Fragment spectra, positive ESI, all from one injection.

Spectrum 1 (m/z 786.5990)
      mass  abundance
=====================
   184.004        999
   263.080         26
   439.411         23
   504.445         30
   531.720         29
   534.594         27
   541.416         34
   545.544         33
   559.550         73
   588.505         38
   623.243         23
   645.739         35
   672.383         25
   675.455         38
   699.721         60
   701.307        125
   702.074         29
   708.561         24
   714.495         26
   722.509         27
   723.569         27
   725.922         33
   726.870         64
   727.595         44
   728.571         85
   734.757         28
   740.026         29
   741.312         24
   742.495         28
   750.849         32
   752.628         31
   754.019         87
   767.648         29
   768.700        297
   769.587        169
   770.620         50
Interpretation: Tentative composition C44H85NO8P+. Class: Glycerophospholipids. Estimated probability 0.68. Eluted at 5307 s.

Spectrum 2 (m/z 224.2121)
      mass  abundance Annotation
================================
    96.081         21
    98.096         71  C6H12N+
   100.112        102  C6H14N+
   108.081         33
   110.096         75  C7H12N+
   111.080         66
   112.112         36
   122.096         43  C8H12N+
   124.112         78  C8H14N+
   125.096         28
   125.107        182 C7H13N2+
   126.091         31
   126.128         32
   127.123         23
   135.104         33
   136.112         29
   138.128         78  C9H16N+
   139.124         25
   140.143         23
   152.143         35
   153.138         35
   164.106         98
   164.143        999 C11H18N+
   165.138         91 C10H17N2+
   166.122         23
   167.118         22
   167.154        281 C10H19N2+
   178.122         30
   181.169         83 C11H21N2+
   182.082         33
   182.116         43
   182.154        656
   206.116         32
   206.153         56
   207.148         36
   207.185        129 C13H23N2+
Interpretation: Likely formula C13H25N3 ([M+H]+, ion C13H26N3+). Estimated probability 0.87. Eluted at 5352 s.
Chance of each structure for C13H25N3 [M+H]+: CC(C)C1N2CC3(C)CN1CC(C)(C2)C3N 11%; none of these 89%

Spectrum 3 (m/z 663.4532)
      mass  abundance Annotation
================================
   439.202        114 C26H32O4P+
   495.264        999 C30H40O4P+
   551.328        764 C34H48O4P+
   607.389        208 C38H56O4P+
Interpretation: Likely Tris(2,4-di-tert-butylphenyl)phosphate, CC(C)(C)c1ccc(OP(=O)(Oc2ccc(C(C)(C)C)cc2C(C)(C)C)Oc2ccc(C(C)(C)C)cc2C(C)(C)C)c(C(C)(C)C)c1 (C42H63O4P, [M+H]+). Class: Organic phosphoric acids and derivatives. Estimated probability 0.80. Eluted at 5335 s.
Chance of each structure for C42H63O4P [M+H]+: Tris(2,4-di-tert-butylphenyl)phosphate, CC(C)(C)c1ccc(OP(=O)(Oc2ccc(C(C)(C)C)cc2C(C)(C)C)Oc2ccc(C(C)(C)C)cc2C(C)(C)C)c(C(C)(C)C)c1 80%; tris(3,5-ditert-butylphenyl) phosphate, CC(C)(C)c1cc(OP(=O)(Oc2cc(C(C)(C)C)cc(C(C)(C)C)c2)Oc2cc(C(C)(C)C)cc(C(C)(C)C)c2)cc(C(C)(C)C)c1 4%; none of these 16%

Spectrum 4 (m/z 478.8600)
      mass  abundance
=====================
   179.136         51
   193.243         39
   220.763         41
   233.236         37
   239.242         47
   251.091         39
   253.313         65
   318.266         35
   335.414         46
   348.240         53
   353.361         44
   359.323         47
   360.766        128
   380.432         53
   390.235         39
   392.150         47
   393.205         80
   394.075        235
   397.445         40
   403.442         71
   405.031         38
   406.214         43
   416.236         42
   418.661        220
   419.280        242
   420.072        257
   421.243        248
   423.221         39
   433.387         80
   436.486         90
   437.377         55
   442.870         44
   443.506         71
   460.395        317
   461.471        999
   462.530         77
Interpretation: Likely inorganic or metal-containing ion. A better scan would help confirm this. Estimated probability 0.78. Eluted at 5304 s.

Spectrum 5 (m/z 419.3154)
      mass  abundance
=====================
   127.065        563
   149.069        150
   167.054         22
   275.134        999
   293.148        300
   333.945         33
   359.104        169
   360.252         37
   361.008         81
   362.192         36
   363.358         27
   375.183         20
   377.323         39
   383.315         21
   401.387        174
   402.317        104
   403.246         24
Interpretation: Tentative composition C26H43O4+. A better scan would help confirm this. Some main peaks are unassigned, so the spectrum may be mixed. Eluted at 5361 s.

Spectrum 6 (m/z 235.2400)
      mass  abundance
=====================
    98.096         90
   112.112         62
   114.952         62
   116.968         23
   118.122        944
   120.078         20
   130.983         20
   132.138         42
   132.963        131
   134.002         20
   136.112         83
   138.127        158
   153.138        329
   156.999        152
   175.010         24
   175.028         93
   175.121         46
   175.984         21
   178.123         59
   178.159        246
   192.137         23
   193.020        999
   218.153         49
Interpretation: Possibly a dimer of the ion at 118.122. Eluted at 5353 s.

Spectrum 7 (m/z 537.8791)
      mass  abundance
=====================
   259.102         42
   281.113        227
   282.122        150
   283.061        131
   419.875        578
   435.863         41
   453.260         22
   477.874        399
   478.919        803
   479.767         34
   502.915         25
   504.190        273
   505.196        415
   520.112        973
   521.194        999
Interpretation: Likely inorganic or metal-containing ion. A better scan would help confirm this. Estimated probability 0.78. Eluted at 5349 s.

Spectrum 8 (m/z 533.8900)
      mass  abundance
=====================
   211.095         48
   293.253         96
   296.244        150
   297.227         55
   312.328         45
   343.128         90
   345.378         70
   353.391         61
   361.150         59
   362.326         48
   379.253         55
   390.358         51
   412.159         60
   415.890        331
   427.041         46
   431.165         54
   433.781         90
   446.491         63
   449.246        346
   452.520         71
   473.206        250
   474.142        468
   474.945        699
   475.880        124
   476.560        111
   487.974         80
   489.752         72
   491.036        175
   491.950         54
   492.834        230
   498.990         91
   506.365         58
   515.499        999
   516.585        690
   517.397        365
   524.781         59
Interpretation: Likely inorganic or metal-containing ion. A better scan would help confirm this. Estimated probability 0.78. Eluted at 5346 s.

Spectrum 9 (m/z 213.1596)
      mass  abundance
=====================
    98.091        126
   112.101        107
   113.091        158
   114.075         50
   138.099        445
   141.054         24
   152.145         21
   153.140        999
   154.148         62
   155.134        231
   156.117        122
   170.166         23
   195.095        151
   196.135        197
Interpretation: Likely formula C11H20N2O2 ([M+H]+, ion C11H21N2O2+). Some main peaks are unassigned, so the spectrum may be mixed. Eluted at 5357 s.

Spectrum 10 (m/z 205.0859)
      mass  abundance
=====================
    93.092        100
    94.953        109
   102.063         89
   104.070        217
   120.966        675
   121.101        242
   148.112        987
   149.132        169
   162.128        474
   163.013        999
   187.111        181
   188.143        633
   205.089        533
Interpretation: No confident match or formula. Eluted at 5350 s.

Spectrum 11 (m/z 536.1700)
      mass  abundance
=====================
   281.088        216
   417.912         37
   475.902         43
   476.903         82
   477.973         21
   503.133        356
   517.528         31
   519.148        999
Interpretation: Likely siloxane background ion. A better scan would help confirm this. Estimated probability 0.93. Eluted at 5358 s.

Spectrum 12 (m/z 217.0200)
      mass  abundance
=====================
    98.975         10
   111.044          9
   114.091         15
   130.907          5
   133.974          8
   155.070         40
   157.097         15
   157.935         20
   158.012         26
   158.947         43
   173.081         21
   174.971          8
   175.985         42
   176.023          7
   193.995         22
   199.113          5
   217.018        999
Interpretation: Not annotated. Eluted at 5338 s.

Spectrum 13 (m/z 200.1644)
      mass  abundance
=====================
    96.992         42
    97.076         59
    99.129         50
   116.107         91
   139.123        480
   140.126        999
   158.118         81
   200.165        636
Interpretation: Tentative composition C11H22NO2+. A better scan would help confirm this. Eluted at 5319 s.

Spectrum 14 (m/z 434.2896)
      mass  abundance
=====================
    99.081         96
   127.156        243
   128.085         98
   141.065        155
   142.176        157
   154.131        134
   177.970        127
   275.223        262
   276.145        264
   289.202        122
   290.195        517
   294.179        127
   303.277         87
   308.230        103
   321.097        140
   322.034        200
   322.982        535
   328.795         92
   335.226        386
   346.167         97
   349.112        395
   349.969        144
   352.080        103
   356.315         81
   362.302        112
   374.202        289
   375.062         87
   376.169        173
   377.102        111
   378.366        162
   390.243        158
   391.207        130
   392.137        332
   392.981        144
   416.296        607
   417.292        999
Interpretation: Tentative composition C25H40NO5+. Some main peaks are unassigned, so the spectrum may be mixed. Eluted at 5329 s.

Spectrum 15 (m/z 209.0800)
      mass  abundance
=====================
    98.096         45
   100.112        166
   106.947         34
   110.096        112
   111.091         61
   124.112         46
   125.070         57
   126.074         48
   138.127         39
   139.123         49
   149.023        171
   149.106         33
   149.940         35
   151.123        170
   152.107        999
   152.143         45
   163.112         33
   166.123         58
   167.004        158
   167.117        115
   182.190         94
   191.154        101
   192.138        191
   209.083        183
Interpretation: Tentative composition C11H13O4+. A better scan would help confirm this. Eluted at 5313 s.

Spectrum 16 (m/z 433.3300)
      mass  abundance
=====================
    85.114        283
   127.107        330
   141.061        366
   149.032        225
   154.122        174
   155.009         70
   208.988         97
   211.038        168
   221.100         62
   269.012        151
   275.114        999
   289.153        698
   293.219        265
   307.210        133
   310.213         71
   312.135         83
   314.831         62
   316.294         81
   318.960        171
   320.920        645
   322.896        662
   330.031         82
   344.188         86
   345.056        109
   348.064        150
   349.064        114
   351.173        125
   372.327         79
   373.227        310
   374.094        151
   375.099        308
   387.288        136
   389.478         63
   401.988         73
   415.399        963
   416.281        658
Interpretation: Tentative composition C27H45O4+. Some main peaks are unassigned, so the spectrum may be mixed. Eluted at 5330 s.

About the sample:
Source: Homo sapiens
Instrument: LTQ Orbitrap Velos
Material: primary human airway epithelial cells
Time: 0 h
Extract: MPLEx chloroform/methanol, organic phase
Treatment: icMERS-CoV infection
Method: lipidomics, positive mode, LTQ Orbitrap Velos, HSS T3 column
Title: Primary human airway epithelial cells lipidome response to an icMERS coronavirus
